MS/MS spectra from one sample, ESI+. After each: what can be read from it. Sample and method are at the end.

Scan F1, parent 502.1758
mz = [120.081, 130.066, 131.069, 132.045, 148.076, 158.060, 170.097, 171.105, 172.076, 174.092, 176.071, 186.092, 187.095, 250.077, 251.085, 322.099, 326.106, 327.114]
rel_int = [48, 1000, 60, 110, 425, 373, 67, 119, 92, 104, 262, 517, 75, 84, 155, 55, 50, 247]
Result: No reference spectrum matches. Formula: undetermined. Small ions: 130.066 C9H8N+. Often a marker: 130.066 (indole methylene); isomers are possible. RT = 837 s

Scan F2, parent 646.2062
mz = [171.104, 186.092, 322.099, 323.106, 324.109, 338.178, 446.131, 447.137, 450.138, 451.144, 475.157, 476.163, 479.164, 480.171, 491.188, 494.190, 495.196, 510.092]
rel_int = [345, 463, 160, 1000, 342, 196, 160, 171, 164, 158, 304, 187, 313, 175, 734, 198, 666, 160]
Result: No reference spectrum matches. Formula: undetermined. RT = 838 s

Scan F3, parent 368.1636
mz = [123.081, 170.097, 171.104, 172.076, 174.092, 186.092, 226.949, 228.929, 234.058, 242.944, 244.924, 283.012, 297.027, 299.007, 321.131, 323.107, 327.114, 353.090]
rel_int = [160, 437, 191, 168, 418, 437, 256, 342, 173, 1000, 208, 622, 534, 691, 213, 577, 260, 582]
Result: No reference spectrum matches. Formula: undetermined. Precursor loses C2H7N to 323.107. Small ions: 123.081 C8H11O+. RT = 838 s

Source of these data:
Source given for the study: environmental samples
Run details: material: fracking fluid; method: amino acid targeted analysis
Dataset: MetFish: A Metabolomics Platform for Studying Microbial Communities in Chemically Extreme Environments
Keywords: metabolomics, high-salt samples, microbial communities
